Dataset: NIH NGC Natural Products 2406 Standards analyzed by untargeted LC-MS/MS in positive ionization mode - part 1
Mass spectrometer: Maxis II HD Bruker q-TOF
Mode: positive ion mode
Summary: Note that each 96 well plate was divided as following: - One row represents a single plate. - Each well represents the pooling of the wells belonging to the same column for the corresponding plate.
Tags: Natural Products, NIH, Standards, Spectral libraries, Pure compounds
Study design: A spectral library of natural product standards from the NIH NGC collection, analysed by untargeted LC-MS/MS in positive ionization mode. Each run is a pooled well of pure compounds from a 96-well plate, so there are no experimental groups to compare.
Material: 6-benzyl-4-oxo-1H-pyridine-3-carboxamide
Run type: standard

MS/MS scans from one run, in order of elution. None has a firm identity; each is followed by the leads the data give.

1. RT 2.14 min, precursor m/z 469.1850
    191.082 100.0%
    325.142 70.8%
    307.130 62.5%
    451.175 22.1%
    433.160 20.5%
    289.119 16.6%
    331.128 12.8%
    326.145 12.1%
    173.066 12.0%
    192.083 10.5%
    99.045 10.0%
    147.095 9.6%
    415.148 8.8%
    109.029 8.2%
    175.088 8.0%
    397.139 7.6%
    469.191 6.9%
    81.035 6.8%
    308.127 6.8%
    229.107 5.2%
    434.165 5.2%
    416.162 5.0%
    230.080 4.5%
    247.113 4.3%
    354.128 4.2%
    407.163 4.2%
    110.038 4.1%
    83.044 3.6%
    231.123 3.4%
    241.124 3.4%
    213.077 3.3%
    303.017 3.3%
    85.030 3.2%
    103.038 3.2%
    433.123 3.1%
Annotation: Tentative composition C21H29N2O10+. A better scan would help confirm this.
Peaks: m/z 81.035 C5H5O+ | m/z 99.045 C5H7O2+ | m/z 109.029 C6H5O2+ | m/z 175.088 C10H11N2O+ | m/z 191.082 C10H11N2O2+ | m/z 229.107 C11H17O5+ | m/z 230.080 C13H12NO3+ | m/z 247.113 C18H15O+ | m/z 289.119 C15H17N2O4+ (loss of C6H12O6) | m/z 307.130 C15H19N2O5+ (loss of C6H10O5) | m/z 308.127 C19H18NO3+ (loss of C2H11NO7) | m/z 331.128 C17H19N2O5+ (loss of C4H10O5) | m/z 397.139 C21H21N2O6+ (loss of H8O4) | m/z 415.148 C21H23N2O7+ (loss of 3 H2O) | m/z 433.160 C21H25N2O8+ (loss of 2 H2O) | m/z 451.175 C21H27N2O9+ (loss of H2O)

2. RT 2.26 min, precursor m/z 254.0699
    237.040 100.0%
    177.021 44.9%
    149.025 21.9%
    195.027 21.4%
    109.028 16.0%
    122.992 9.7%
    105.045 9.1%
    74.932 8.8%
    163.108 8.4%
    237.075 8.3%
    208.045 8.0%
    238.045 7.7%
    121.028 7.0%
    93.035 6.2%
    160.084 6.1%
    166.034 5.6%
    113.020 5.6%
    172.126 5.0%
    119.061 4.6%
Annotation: Tentative composition C11H12NO6+.
Peaks: m/z 93.035 C6H5O+ (loss of C5H7NO5) | m/z 109.028 C6H5O2+ (loss of C5H7NO4) | m/z 121.028 C7H5O2+ (loss of C4H7NO4) | m/z 122.992 C2H3O6+ (loss of C9H9N) | m/z 149.025 C8H5O3+ (loss of C3H7NO3) | m/z 166.034 C4H8NO6+ (loss of C7H4) | m/z 195.027 C9H7O5+ (loss of C2H5NO) | m/z 237.040 C11H9O6+ (loss of NH3)

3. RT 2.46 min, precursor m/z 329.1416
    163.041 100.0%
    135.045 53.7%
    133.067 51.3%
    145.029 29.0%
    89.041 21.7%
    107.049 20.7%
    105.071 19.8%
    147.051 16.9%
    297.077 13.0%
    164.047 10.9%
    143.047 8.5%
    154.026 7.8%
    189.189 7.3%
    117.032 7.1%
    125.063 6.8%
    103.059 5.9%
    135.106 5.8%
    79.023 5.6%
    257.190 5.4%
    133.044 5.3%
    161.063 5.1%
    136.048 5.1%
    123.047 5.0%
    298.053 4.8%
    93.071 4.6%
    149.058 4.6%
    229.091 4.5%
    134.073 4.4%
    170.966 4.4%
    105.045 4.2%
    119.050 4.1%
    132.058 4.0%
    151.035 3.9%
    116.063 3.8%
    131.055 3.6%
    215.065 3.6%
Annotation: Tentative composition C19H21O5+.
Peaks: m/z 93.071 C7H9+ | m/z 105.071 C8H9+ | m/z 107.049 C7H7O+ | m/z 117.032 C8H5O+ | m/z 119.050 C8H7O+ | m/z 133.067 C9H9O+ (loss of C10H12O4) | m/z 135.045 C8H7O2+ (loss of C11H14O3) | m/z 145.029 C9H5O2+ (loss of C10H16O3) | m/z 163.041 C9H7O3+ (loss of C10H14O2)

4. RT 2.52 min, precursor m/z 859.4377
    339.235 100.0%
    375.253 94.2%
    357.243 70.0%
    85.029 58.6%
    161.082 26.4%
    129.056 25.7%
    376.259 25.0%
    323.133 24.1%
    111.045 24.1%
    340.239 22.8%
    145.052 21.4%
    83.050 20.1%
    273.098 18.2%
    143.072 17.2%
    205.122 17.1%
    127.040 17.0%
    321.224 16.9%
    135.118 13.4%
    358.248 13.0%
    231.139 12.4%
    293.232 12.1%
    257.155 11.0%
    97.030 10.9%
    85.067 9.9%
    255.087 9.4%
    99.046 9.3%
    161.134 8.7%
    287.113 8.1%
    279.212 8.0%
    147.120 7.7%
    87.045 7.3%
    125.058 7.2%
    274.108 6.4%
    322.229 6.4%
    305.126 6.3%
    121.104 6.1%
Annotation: [M+H]+ of C42H66O18; a weak lead is Thevetin B, COC1C(O)C(OC2CCC3(C)C(CCC4C3CCC3(C)C(C5=CC(=O)OC5)CCC43O)C2)OC(C)C1OC1OC(COC2OC(CO)C(O)C(O)C2O)C(O)C(O)C1O or something close to it. Likely class: Steroids and steroid derivatives.
Peaks: m/z 83.050 C5H7O+ | m/z 85.029 C4H5O2+ | m/z 85.067 C5H9O+ | m/z 87.045 C4H7O2+ | m/z 97.030 C5H5O2+ | m/z 99.046 C5H7O2+ | m/z 111.045 C6H7O2+ | m/z 125.058 C7H9O2+ | m/z 127.040 C6H7O3+ | m/z 129.056 C6H9O3+ | m/z 135.118 C10H15+ | m/z 143.072 C7H11O3+ | m/z 161.082 C7H13O4+ | m/z 161.134 C12H17+ | m/z 205.122 C13H17O2+ | m/z 231.139 C15H19O2+ | m/z 255.087 C12H15O6+ | m/z 257.155 C17H21O2+ | m/z 273.098 C12H17O7+ | m/z 279.212 C21H27+ | m/z 287.113 C13H19O7+ | m/z 293.232 C15H33O5+ | m/z 305.126 C13H21O8+ | m/z 323.133 C13H23O9+ | m/z 357.243 C23H33O3+ | m/z 375.253 C23H35O4+
Ranked candidates for C42H66O18 [M+H]+: Thevetin B, COC1C(O)C(OC2CCC3(C)C(CCC4C3CCC3(C)C(C5=CC(=O)OC5)CCC43O)C2)OC(C)C1OC1OC(COC2OC(CO)C(O)C(O)C2O)C(O)C(O)C1O, p=0.69 | Cerberoside, COC1C(O)C(C)OC(OC2CCC3(C)C(CCC4C3CCC3(C)C(C5=CC(=O)OC5)CCC43O)C2)C1OC1OC(COC2OC(CO)C(O)C(O)C2O)C(O)C(O)C1O, p=0.07 | COC1C(O)C(OC2CCC3(C)C(CCC4C3CCC3(C)C(C5=CC(=O)OC5)CCC43O)C2)OC(C)C1OC1OC(CO)C(OC2OC(CO)C(O)C(O)C2O)C(O)C1O, p=0.04 | COC1C(O)C(C)OC(OCC2OC(OCC3OC(OC4CCC5(C)C(CCC6C5CCC5(C)C(C7=CC(=O)OC7)CCC65O)C4)C(O)C(O)C3O)C(O)C(O)C2O)C1O, p=0.04 | something else, p=0.16

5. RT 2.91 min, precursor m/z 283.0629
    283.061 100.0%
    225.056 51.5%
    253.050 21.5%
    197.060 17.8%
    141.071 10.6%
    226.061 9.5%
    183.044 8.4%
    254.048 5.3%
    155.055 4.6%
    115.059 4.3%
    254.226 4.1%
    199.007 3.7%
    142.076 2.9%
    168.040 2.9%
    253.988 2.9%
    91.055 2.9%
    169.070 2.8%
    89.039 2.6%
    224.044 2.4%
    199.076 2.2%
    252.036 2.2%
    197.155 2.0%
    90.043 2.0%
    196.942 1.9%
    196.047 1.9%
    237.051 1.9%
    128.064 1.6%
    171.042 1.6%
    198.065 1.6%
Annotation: Likely Pseudobaptigenin, O=c1c(-c2ccc3c(c2)OCO3)coc2cc(O)ccc12 or a close isomer (C16H10O5, [M+H]+). Likely class: Isoflavonoids.
Peaks: m/z 89.039 C7H5+ (loss of C9H6O5) | m/z 183.044 C12H7O2+ (loss of C4H4O3) | m/z 197.060 C13H9O2+ (loss of C3H2O3) | m/z 199.076 C13H11O2+ (loss of C3O3) | m/z 225.056 C14H9O3+ (loss of C2H2O2) | m/z 253.050 C15H9O4+ (loss of CH2O) | m/z 283.061 precursor
Ranked candidates for C16H10O5 [M+H]+: Pseudobaptigenin, O=c1c(-c2ccc3c(c2)OCO3)coc2cc(O)ccc12, p=0.34 | Oc1ccc2c(c1)-c1oc3cc4c(cc3c1CO2)OCO4, p=0.03 | something else, p=0.63

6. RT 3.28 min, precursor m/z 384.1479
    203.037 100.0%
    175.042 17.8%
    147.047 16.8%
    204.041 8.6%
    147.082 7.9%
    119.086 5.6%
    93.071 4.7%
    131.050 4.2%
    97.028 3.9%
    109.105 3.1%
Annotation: Tentative composition C21H22NO6+.
Peaks: m/z 93.071 C7H9+ | m/z 119.086 C9H11+ | m/z 131.050 C9H7O+ | m/z 147.082 C10H11O+

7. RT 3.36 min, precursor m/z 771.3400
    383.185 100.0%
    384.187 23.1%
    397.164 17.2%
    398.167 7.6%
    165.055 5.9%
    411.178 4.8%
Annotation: Tentative composition C42H52NaO12+. A better scan would help confirm this.
Peaks: m/z 165.055 C9H9O3+
Ranked candidates for C21H26O6 [2M+Na]+: C=CCc1cc(OC)c(OC(C)C(O)c2ccc(O)c(OC)c2)c(OC)c1, p=0.30 | something else, p=0.70

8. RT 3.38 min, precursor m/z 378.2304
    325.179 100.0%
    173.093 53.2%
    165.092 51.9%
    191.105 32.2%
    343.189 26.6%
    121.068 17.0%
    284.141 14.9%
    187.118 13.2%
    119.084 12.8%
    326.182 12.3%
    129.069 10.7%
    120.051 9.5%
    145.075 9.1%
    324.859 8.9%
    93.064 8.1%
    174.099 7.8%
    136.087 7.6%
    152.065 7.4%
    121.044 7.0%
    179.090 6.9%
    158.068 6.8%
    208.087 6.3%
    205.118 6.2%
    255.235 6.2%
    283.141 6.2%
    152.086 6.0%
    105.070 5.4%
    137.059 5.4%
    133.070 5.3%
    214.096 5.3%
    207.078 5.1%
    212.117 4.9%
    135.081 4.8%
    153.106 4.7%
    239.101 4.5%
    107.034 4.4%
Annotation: Tentative composition C21H32NO5+.
Peaks: m/z 105.070 C8H9+ | m/z 107.034 C3H7O4+ | m/z 119.084 C9H11+ | m/z 129.069 C10H9+ | m/z 135.081 C9H11O+ | m/z 137.059 C8H9O2+ | m/z 165.092 C10H13O2+ | m/z 179.090 C7H15O5+ (loss of C14H17N) | m/z 191.105 C12H15O2+ (loss of C9H17NO3) | m/z 207.078 C15H11O+ (loss of C6H21NO4) | m/z 325.179 C21H25O3+ (loss of 2 H2O + NH3) | m/z 343.189 C21H27O4+ (loss of H2O + NH3)
